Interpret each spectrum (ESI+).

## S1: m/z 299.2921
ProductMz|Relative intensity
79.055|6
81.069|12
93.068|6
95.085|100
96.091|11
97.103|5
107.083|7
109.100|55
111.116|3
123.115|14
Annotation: Best ion formula, uncertain: C19H39O2+. Another ion of the same compound would help confirm this. It comes off at 10.0 min.
Fragment ions: 109.100: C8H13+; 95.085: C7H11+; 81.069: C6H9+; 79.055: C6H7+

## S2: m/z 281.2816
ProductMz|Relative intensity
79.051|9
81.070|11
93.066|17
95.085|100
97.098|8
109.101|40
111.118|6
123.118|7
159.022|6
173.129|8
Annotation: C19H37O+; most likely C19H36O as [M+H]+. No structure assigned. This scan alone may not settle the call. It comes off at 10.0 min.
Fragment ions: 109.101: C8H13+; 95.085: C7H11+; 81.070: C6H9+

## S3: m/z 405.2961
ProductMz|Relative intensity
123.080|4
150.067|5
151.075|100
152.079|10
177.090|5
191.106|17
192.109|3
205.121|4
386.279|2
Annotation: [M+H]+ of C25H40O4; probably 11'-Carboxy-gamma-chromanol, Cc1c(O)cc2c(c1C)OC(C)(CCCC(C)CCCC(C)CCC(=O)O)CC2 or a near isomer. Likely class: Prenol lipids. It comes off at 10.0 min.
Structure candidates for C25H40O4 [M+H]+, most likely first: 11'-Carboxy-gamma-chromanol, Cc1c(O)cc2c(c1C)OC(C)(CCCC(C)CCCC(C)CCC(=O)O)CC2 0.71; something else 0.29
Fragment ions: 191.106: C12H15O2+; 177.090: C11H13O2+; 151.075: C9H11O2+; 123.080: C8H11O+

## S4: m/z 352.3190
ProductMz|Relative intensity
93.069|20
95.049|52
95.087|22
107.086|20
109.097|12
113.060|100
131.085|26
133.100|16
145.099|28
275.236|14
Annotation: Best ion formula, uncertain: C22H42NO2+. It comes off at 10.1 min.
Fragment ions: 275.236: C19H31O+ (C3H11NO lost); 133.100: C10H13+; 131.085: C10H11+; 113.060: C6H9O2+; 107.086: C8H11+; 95.049: C6H7O+; 93.069: C7H9+

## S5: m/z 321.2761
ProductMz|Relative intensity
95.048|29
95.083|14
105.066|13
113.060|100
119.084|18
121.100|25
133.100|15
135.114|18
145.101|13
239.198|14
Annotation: Best ion formula, uncertain: C21H37O2+. This scan alone may not settle the call. It comes off at 10.2 min.
Structure candidates for C21H36O2 [M+H]+, most likely first: pregnanediol, CC(O)C1CCC2C3CCC4CC(O)CCC4(C)C3CCC12C 0.23; bolasterone m, CC1CC2CC(O)CCC2(C)C2CCC3(C)C(CCC3(C)O)C12 0.03; something else 0.74
Fragment ions: 145.101: C11H13+; 121.100: C9H13+; 113.060: C6H9O2+; 95.048: C6H7O+

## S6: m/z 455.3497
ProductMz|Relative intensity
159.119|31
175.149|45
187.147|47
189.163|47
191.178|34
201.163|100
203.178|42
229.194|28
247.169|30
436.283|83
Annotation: The ion is C30H47O3+. It comes off at 10.2 min.

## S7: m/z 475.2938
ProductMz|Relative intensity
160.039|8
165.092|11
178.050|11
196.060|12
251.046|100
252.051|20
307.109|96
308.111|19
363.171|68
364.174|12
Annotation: Tentatively bis(2,4-ditert-butylphenyl) hydrogen phosphate, CC(C)(C)c1ccc(OP(=O)(O)Oc2ccc(C(C)(C)C)cc2C(C)(C)C)c(C(C)(C)C)c1 (C28H43O4P, [M+H]+). Likely class: Organic phosphoric acids and derivatives. This scan alone may not settle the call. It comes off at 10.2 min.
Structure candidates for C28H43O4P [M+H]+, most likely first: bis(2,4-ditert-butylphenyl) hydrogen phosphate, CC(C)(C)c1ccc(OP(=O)(O)Oc2ccc(C(C)(C)C)cc2C(C)(C)C)c(C(C)(C)C)c1 0.64; something else 0.36
Fragment ions: 363.171: C20H28O4P+; 307.109: C16H20O4P+; 251.046: C12H12O4P+

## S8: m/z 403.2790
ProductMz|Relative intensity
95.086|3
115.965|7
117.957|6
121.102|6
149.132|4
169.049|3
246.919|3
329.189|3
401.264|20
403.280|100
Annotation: The ion is C23H40NaO4+. Another ion of the same compound would help confirm this. It comes off at 10.3 min.

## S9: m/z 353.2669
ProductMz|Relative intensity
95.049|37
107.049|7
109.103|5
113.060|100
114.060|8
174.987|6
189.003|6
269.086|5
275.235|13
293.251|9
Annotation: The ion is C21H37O4+. This scan alone may not settle the call. It comes off at 10.4 min.
Fragment ions: 275.235: C19H31O+ (C2H6O3 lost); 113.060: C6H9O2+; 107.049: C7H7O+; 95.049: C6H7O+

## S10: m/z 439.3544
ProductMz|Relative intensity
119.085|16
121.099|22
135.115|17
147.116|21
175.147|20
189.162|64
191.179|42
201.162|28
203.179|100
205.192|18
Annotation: The ion is C30H47O2+. This scan alone may not settle the call. It comes off at 10.4 min.
Fragment ions: 203.179: C15H23+; 201.162: C15H21+; 191.179: C14H23+; 147.116: C11H15+; 119.085: C9H11+

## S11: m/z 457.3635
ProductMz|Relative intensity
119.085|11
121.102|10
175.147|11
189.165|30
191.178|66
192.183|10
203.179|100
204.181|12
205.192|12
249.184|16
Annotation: [M+H]+ of C30H48O3; a weak lead is Oleanolic acid, CC1(C)CCC2(C(=O)O)CCC3(C)C(=CCC4C5(C)CCC(O)C(C)(C)C5CCC43C)C2C1 or something close to it. Likely class: Prenol lipids. It comes off at 10.4 min.
Structure candidates for C30H48O3 [M+H]+, most likely first: Oleanolic acid, CC1(C)CCC2(C(=O)O)CCC3(C)C(=CCC4C5(C)CCC(O)C(C)(C)C5CCC43C)C2C1 0.10; Ursolic acid, CC1CCC2(C(=O)O)CCC3(C)C(=CCC4C5(C)CCC(O)C(C)(C)C5CCC43C)C2C1C 0.10; Katonic acid, CC1(C(=O)O)CCC2(C)CCC3(C)C(=CCC4C5(C)CCC(O)C(C)(C)C5CCC43C)C2C1 0.07; Ursolic acid (Malol), CC1CC(C(=O)O)C2CCC3(C)C(=CCC4C5(C)CCC(O)C(C)(C)C5CCC43C)C2C1C 0.05; Oleanolic Acid (Caryophyllin), CC1(C)CC(C(=O)O)C2CCC3(C)C(=CCC4C5(C)CCC(O)C(C)(C)C5CCC43C)C2C1 0.05; something else 0.63
Fragment ions: 249.184: C16H25O2+; 203.179: C15H23+; 191.178: C14H23+; 175.147: C13H19+; 119.085: C9H11+

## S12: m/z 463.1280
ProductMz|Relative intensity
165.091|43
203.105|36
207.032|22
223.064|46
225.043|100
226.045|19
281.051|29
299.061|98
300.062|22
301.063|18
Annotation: Unassigned. It comes off at 10.6 min.

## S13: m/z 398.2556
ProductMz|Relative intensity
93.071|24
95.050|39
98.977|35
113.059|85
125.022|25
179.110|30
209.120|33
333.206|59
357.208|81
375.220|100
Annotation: Not annotated. It comes off at 10.6 min.

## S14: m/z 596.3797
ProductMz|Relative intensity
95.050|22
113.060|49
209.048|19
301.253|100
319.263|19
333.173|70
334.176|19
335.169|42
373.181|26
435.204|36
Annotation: Low-mass fragments fit 113.060 C6H9O2+. It comes off at 10.6 min.

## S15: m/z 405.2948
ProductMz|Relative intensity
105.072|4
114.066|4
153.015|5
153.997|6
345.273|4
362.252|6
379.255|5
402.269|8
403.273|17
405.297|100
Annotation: Best ion formula, uncertain: C23H42NaO4+. Another ion of the same compound would help confirm this. It comes off at 10.7 min.

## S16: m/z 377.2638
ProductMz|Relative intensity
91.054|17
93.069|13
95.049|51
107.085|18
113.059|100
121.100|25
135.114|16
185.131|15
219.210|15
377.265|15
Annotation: Low-mass fragments fit 121.100 C9H13+, 113.059 C6H9O2+, 107.085 C8H11+, 95.049 C6H7O+, 93.069 C7H9+, 91.054 C7H7+. Commonly read as 91.054 (benzyl or tropylium), though other structures fit. Ranked ion formulas (unconfirmed): C21H38NaO4+ 0.12. It comes off at 10.7 min.

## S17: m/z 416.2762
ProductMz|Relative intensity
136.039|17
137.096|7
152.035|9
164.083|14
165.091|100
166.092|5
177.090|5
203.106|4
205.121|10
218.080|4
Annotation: Ranked ion formulas (unconfirmed): C25H38NO4+ 0.79. The first would be C25H37NO4 as [M+H]+. Under C25H38NO4+: peaks explained: 218.080 C12H12NO3+, 205.121 C13H17O2+, 203.106 C13H15O2+, 177.090 C11H13O2+, 165.091 C10H13O2+, 152.035 C7H6NO3+, 137.096 C9H13O+, 136.039 C7H6NO2+. It comes off at 10.7 min.

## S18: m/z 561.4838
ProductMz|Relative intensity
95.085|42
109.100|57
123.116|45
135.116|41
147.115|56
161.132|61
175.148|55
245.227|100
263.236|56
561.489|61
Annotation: The ion is C36H65O4+. Likely class: Fatty Acyls. It comes off at 10.9 min.
Fragment ions: 561.489: C36H65O4+ precursor; 263.236: C18H31O+; 175.148: C13H19+; 161.132: C12H17+; 147.115: C11H15+; 135.116: C10H15+; 123.116: C9H15+; 109.100: C8H13+; 95.085: C7H11+

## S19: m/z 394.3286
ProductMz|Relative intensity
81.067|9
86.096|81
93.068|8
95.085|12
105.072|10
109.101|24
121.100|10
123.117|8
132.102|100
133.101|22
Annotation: A weak lead: FA 18:2 amide of leucine, C24H43NO3, [M+H]+. It comes off at 10.9 min.
Fragment ions: 133.101: C10H13+; 132.102: C6H14NO2+; 123.117: C9H15+; 109.101: C8H13+; 95.085: C7H11+; 86.096: C5H12N+

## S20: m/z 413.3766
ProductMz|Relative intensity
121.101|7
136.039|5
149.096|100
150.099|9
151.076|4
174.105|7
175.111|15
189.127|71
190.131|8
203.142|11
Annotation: [M+H-H2O]+ of C29H50O2; a weak lead is alpha-Tocopherol, Cc1c(C)c2c(c(C)c1O)CCC(C)(CCCC(C)CCCC(C)CCCC(C)C)O2 or something close to it. Likely class: Prenol lipids. It comes off at 11.0 min.
Structure candidates, most likely first: alpha-Tocopherol, Cc1c(C)c2c(c(C)c1O)CCC(C)(CCCC(C)CCCC(C)CCCC(C)C)O2 as [M+H-H2O]+ 0.60; 2,5,7,8-tetramethyl-2-(4,8,12-trimethyltridecyl)chromene, Cc1cc(C)c2c(c1C)OC(C)(CCCC(C)CCCC(C)CCCC(C)C)C=C2 as [M+H]+ (in silico) 0.04; 2-hexadecyl-2,5,7,8-tetramethyl-3,4-dihydrochromen-6-ol, CCCCCCCCCCCCCCCCC1(C)CCc2c(C)c(O)c(C)c(C)c2O1 as [M+H-H2O]+ 0.03; Cc1cc(C)c2c(c1C)OC(C)(CCCC(C)CCCC(C)CCCC(C)C)C(O)C2 as [M+H-H2O]+ 0.03; Cc1c(C)c2c(c(C)c1O)CC(C)(CCCC(C)CCCC(C)CCCC(C)C)OC2 as [M+H-H2O]+ 0.03; something else 0.27
Fragment ions: 203.142: C14H19O+; 189.127: C13H17O+; 175.111: C12H15O+; 149.096: C10H13O+; 121.101: C9H13+

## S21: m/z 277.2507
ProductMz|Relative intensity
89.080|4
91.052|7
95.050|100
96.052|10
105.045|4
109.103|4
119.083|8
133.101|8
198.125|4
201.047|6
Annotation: The ion is C19H33O+. This scan alone may not settle the call. It comes off at 11.1 min.

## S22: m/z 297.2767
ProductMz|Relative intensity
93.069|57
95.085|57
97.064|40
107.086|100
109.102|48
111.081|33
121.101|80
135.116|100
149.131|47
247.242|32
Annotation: C19H37O2+; most likely C19H36O2 as [M+H]+. No structure assigned. Likely class: Fatty Acyls. It comes off at 11.1 min.
Fragment ions: 247.242: C18H31+ (CH6O2 lost); 135.116: C10H15+; 121.101: C9H13+; 109.102: C8H13+; 107.086: C8H11+; 97.064: C6H9O+; 95.085: C7H11+; 93.069: C7H9+

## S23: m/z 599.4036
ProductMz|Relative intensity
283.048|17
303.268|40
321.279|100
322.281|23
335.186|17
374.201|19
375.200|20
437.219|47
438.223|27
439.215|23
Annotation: Not annotated. It comes off at 11.1 min.

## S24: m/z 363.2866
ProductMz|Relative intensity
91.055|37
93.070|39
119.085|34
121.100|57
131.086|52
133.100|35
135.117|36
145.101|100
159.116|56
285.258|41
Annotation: Best ion formula, uncertain: C23H39O3+. It comes off at 11.2 min.
Fragment ions: 285.258: C21H33+ (C2H6O3 lost); 159.116: C12H15+; 145.101: C11H13+; 135.117: C10H15+; 131.086: C10H11+; 121.100: C9H13+; 119.085: C9H11+; 93.070: C7H9+; 91.055: C7H7+

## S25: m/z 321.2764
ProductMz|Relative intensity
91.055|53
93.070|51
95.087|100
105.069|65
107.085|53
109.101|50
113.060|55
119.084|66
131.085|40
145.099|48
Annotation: The ion is C21H37O2+. This scan alone may not settle the call. It comes off at 11.2 min.
Fragment ions: 131.085: C10H11+; 113.060: C6H9O2+; 109.101: C8H13+; 107.085: C8H11+; 105.069: C8H9+; 93.070: C7H9+

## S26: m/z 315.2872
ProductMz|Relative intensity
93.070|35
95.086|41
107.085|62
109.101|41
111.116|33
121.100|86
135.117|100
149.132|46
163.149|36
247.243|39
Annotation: C19H39O3+; most likely C19H38O3 as [M+H]+. No structure assigned. Likely class: Fatty Acyls. It comes off at 11.2 min.
Fragment ions: 247.243: C18H31+ (CH8O3 lost); 163.149: C12H19+; 149.132: C11H17+; 121.100: C9H13+; 111.116: C8H15+; 109.101: C8H13+; 107.085: C8H11+; 95.086: C7H11+; 93.070: C7H9+

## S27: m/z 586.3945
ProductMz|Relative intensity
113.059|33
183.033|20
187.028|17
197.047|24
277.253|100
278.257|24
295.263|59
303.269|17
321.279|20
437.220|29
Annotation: Not annotated. It comes off at 11.2 min.

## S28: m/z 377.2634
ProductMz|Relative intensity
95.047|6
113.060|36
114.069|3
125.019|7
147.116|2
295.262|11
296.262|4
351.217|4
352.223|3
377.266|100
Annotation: C21H38NaO4+; most likely C21H38O4 as [M+Na]+. No structure assigned. This scan alone may not settle the call. It comes off at 11.3 min.
Fragment ions: 377.266: C21H38NaO4+ precursor; 295.262: C19H35O2+ (C2H3NaO2 lost); 147.116: C11H15+; 113.060: C6H9O2+; 95.047: C4H8NaO+

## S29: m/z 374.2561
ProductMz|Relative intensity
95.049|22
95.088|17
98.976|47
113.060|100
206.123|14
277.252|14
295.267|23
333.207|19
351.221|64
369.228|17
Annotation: Low-mass fragments fit 113.060 C6H9O2+. It comes off at 11.3 min.

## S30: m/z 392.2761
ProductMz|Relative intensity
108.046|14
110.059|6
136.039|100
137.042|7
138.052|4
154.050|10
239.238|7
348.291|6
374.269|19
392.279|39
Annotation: Best ion formula, uncertain: C23H38NO4+. This scan alone may not settle the call. It comes off at 11.3 min.
Fragment ions: 392.279: C23H38NO4+ precursor; 374.269: C23H36NO3+ (H2O lost); 154.050: C7H8NO3+; 136.039: C7H6NO2+; 110.059: C6H8NO+

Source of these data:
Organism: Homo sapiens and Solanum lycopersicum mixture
Mass spectrometer: maXis
Material: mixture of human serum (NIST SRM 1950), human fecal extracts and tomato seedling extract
Serum percent: 25
Extract: 70/30 methanol/water, SPE Oasis HLB
Data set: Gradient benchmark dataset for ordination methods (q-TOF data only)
